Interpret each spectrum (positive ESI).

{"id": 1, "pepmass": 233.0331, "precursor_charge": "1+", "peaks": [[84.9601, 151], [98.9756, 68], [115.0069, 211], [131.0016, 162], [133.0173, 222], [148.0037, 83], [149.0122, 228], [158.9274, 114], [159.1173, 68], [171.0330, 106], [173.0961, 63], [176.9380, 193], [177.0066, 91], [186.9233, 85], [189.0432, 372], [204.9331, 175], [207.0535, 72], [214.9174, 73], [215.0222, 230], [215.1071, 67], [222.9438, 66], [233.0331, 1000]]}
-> Likely calcium adduct ion: CaC7H13O6+. Elutes at 1.3 min.

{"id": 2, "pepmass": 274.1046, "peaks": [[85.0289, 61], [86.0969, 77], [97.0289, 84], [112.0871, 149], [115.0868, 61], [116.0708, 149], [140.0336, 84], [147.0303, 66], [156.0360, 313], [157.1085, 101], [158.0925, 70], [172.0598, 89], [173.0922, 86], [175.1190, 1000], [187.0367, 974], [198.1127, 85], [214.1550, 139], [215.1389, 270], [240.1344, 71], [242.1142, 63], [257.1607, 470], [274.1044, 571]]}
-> Low-mass fragments fit 173.0922 C7H13N2O3+, 158.0925 C6H12N3O2+, 157.1085 C6H13N4O+, 116.0708 C5H10NO2+, 115.0868 C5H11N2O+, 112.0871 C5H10N3+, 97.0289 C5H5O2+, 86.0969 C5H12N+, 85.0289 C4H5O2+. Elutes at 0.7 min.

{"id": 3, "pepmass": 239.1501, "precursor_charge": "1+", "peaks": [[89.0602, 51], [107.0857, 26, "C8H11+"], [113.0597, 72, "C6H9O2+"], [120.0810, 643, "C8H10N+"], [128.0705, 50, "C6H10NO2+"], [130.0861, 56, "C6H12NO2+"], [133.0856, 30], [133.1014, 29], [145.0761, 75, "C9H9N2+ loss of C2H10N2O2"], [175.1117, 33], [179.1067, 34], [180.1018, 186, "C10H14NO2+ loss of CH5N3"], [197.1289, 38, "C10H17N2O2+ loss of CH2N2"], [205.0970, 203], [221.1178, 48], [222.1238, 101, "C11H16N3O2+ loss of NH3"], [239.1501, 1000, "C11H19N4O2+ (precursor)"]]}
-> Tentative composition C11H19N4O2+. Elutes at 3.7 min.

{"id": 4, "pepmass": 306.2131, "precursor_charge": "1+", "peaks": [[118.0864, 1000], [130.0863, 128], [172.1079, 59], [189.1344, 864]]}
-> Ranked ion formulas (unconfirmed): C12H28N5O4+, score 0.70. The first would be C12H27N5O4 as [M+H]+. If C12H28N5O4+: assigned ions: 189.1344 C7H17N4O2+, 172.1079 C7H14N3O2+, 130.0863 C6H12NO2+, 118.0864 C5H12NO2+. Elutes at 0.6 min.

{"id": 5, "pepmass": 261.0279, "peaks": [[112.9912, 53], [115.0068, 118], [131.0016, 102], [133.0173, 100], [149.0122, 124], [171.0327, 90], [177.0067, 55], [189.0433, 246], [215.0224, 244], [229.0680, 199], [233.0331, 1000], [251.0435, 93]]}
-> Likely metal adduct ion. Elutes at 1.2 min.

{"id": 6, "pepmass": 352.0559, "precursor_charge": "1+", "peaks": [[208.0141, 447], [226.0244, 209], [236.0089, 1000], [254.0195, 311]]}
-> Ranked ion formulas (unconfirmed): C17H10N3O6+, score 0.78. The first would be C17H9N3O6 as [M+H]+. Elutes at 1.1 min.

{"id": 7, "pepmass": 169.0330, "peaks": [[81.0705, 99], [83.0221, 110], [95.0858, 54], [100.0247, 74], [105.9957, 91], [109.0651, 195], [118.0351, 101], [123.0806, 147], [124.0064, 627], [124.1124, 78], [125.1077, 78], [128.0194, 258], [136.0454, 45], [145.9974, 45], [146.0297, 205], [151.0755, 43], [152.0066, 1000, "C3H3N3NaO3+ loss of NH3"], [152.0706, 84], [154.0740, 54], [169.0320, 109, "C3H6N4NaO3+ (precursor)"]]}
-> [M+Na]+ of C3H6N4O3; best candidate, uncertain: Triuret, NC(=O)NC(=O)NC(N)=O. Likely class: Organic carbonic acids and derivatives. This scan alone may not settle the call. Elutes at 0.7 min.
Structure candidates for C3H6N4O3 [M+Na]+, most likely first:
  Triuret, NC(=O)NC(=O)NC(N)=O, p=0.69
  none of these, p=0.31

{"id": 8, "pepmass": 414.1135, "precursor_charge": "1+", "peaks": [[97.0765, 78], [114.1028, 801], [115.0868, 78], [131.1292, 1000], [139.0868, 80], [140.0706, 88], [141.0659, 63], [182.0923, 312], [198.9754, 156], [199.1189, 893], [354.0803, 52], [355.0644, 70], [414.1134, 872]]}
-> Low-mass fragments fit 141.0659 C6H9N2O2+, 140.0706 C7H10NO2+, 139.0868 C7H11N2O+, 131.1292 C5H15N4+, 115.0868 C5H11N2O+, 114.1028 C5H12N3+, 97.0765 C5H9N2+. Elutes at 4.0 min.

{"id": 9, "pepmass": 275.1346, "precursor_charge": "1+", "peaks": [[95.0607, 51, "C5H7N2+"], [96.0449, 80, "C5H6NO+"], [104.0346, 49, "C3H6NO3+"], [113.0599, 138, "C6H9O2+"], [128.0706, 126, "C6H10NO2+"], [141.0651, 46, "C6H9N2O2+"], [156.0654, 541, "C7H10NO3+"], [198.0876, 49, "C8H12N3O3+ loss of C2H7NO2"], [215.1026, 114, "C9H15N2O4+ loss of CH4N2O"], [215.1157, 56], [216.0865, 966, "C9H14NO5+ loss of CH5N3"], [233.1129, 62, "C9H17N2O5+ loss of CH2N2"], [243.0834, 92], [258.1082, 142, "C10H16N3O5+ loss of NH3"], [275.1348, 1000, "C10H19N4O5+ (precursor)"]]}
-> Ion C10H19N4O5+, likely [M+H]+ of C10H18N4O5; structure open. Likely class: Carboxylic acids and derivatives. Elutes at 1.5 min.

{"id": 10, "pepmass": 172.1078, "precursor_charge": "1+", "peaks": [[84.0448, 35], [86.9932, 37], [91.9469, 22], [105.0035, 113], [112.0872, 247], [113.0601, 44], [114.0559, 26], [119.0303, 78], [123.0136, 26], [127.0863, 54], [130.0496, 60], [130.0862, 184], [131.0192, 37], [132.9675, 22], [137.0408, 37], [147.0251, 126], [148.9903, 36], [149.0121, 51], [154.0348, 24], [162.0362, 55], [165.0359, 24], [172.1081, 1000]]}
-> Ion C7H14N3O2+, likely [M+H]+ of C7H13N3O2; structure open. Elutes at 0.8 min.

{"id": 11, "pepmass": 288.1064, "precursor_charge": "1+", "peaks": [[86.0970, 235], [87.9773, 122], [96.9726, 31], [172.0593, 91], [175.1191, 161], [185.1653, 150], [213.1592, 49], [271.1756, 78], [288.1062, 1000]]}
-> The ion is C11H15N5NaO3+. This ion alone may not settle the call. Elutes at 1.6 min.

{"id": 12, "pepmass": 196.0828, "precursor_charge": "1+", "peaks": [[84.0155, 47], [117.0206, 154], [126.0257, 219], [152.0569, 68, "C5H6N5O+ loss of C2H4O"], [165.0647, 72], [181.0594, 931, "C6H7N5O2+•"], [196.0829, 1000, "C7H10N5O2+ (precursor)"]]}
-> Ion C7H10N5O2+, likely [M+H]+ of C7H9N5O2; structure open. Elutes at 1.3 min.

{"id": 13, "pepmass": 159.0650, "precursor_charge": "1+", "peaks": [[85.0290, 1000, "C4H5O2+ loss of C3H6O2"], [87.0446, 330, "C4H7O2+ loss of C3H4O2"], [88.9688, 40], [90.9481, 44], [103.0394, 55, "C4H7O3+ loss of C3H4O"], [107.9508, 48], [128.9509, 182], [135.9454, 98], [146.9613, 69]]}
-> Ion C7H11O4+, likely [M+H]+ of C7H10O4; structure open. Elutes at 1.2 min.
Structure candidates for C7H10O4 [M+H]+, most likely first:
  ethyl 5-oxooxolane-2-carboxylate, CCOC(=O)C1CCC(=O)O1, p=0.07
  ethyl 2,4-dioxopentanoate, CCOC(=O)C(=O)CC(C)=O, p=0.06
  none of these, p=0.87

{"id": 14, "pepmass": 438.1591, "precursor_charge": "1+", "peaks": [[188.0540, 41], [195.9043, 18], [218.0649, 437, "C7H9N5NaO2+"], [262.0913, 313, "C9H13N5NaO3+"], [438.1591, 1000, "C16H25N5NaO8+ (precursor)"]]}
-> Ion C16H25N5NaO8+, likely [M+Na]+ of C16H25N5O8; structure open. Likely class: Pteridines and derivatives. This ion alone may not settle the call. Elutes at 0.9 min.

{"id": 15, "pepmass": 255.1071, "precursor_charge": "1+", "peaks": [[75.0447, 305, "C3H7O2+"], [85.0289, 1000, "C4H5O2+"], [91.0394, 785, "C3H7O3+"], [93.0551, 532, "C3H9O3+"], [97.0288, 480, "C5H5O2+"], [99.0444, 68, "C5H7O2+"], [115.0392, 43, "C5H7O3+"], [123.0554, 219], [127.0391, 317, "C6H7O3+"], [145.0495, 362, "C6H9O4+"], [163.0600, 151, "C6H11O5+ loss of C3H8O3"]]}
-> Tentatively OCC(O)COC1OC(CO)C(O)C(O)C1O or a related isomer (C9H18O8, [M+H]+). Elutes at 0.7 min.
Structure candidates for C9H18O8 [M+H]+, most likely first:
  OCC(O)COC1OC(CO)C(O)C(O)C1O, p=0.52
  2-(alpha-galactosyl)glycerol, OCC(CO)OC1OC(CO)C(O)C(O)C1O, p=0.23
  OCC(O)COC1(O)COC(C(O)CO)C1O, p=0.03
  none of these, p=0.22

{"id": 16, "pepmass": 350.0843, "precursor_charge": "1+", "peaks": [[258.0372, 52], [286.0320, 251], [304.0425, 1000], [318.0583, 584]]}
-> Losses from the precursor: CH4O to 318.0583, C2H6O to 304.0425. Ranked ion formulas (unconfirmed): C20H16NO3S+, score 0.57; C14H17NNaO8+, score 0.42. If C20H16NO3S+: fragment formulas: 318.0583 C19H12NO2S+, 304.0425 C18H10NO2S+. Elutes at 4.9 min.

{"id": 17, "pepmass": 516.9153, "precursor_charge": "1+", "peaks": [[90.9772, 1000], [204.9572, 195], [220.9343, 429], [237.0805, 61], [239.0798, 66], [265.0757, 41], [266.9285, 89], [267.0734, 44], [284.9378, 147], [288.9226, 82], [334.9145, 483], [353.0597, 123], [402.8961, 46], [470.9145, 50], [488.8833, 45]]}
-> Likely inorganic or metal-containing ion. Elutes at 0.6 min.

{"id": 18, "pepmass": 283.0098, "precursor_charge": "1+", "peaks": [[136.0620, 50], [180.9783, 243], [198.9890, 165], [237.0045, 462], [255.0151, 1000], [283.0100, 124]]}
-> Losses from the precursor: CO to 255.0151, CH2O2 to 237.0045. Elutes at 1.3 min.

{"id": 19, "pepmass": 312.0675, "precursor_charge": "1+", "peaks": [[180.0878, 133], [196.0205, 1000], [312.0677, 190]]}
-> Ranked ion formulas (unconfirmed): C14H12F2NO5+, score 0.11. Elutes at 1.1 min.

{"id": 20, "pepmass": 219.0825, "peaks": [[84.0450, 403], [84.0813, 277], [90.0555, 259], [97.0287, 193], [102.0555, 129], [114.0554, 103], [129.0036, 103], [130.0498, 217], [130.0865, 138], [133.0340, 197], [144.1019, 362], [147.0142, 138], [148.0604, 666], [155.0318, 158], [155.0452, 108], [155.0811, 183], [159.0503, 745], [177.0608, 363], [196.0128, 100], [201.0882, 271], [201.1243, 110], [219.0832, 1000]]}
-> Not annotated. Elutes at 0.7 min.

{"id": 21, "pepmass": 189.1345, "peaks": [[112.0872, 74, "C5H10N3+ loss of C2H7NO2"], [118.0654, 105], [119.0687, 273], [130.0864, 830, "C6H12NO2+ loss of CH5N3"], [145.0842, 237], [146.0600, 241], [147.0635, 1000], [171.0636, 93], [172.1080, 255, "C7H14N3O2+ loss of NH3"], [189.1349, 559, "C7H17N4O2+ (precursor)"]]}
-> Tentative composition C7H17N4O2+. Elutes at 2.6 min.

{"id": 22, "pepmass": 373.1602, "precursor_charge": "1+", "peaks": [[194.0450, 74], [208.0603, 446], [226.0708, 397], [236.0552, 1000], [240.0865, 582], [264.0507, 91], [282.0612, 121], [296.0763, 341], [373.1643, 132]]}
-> Ranked ion formulas (unconfirmed): C16H25N2O8+, score 0.34. Elutes at 4.9 min.

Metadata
Source given for the study: environmental samples
Instrument: Q Exactive
Study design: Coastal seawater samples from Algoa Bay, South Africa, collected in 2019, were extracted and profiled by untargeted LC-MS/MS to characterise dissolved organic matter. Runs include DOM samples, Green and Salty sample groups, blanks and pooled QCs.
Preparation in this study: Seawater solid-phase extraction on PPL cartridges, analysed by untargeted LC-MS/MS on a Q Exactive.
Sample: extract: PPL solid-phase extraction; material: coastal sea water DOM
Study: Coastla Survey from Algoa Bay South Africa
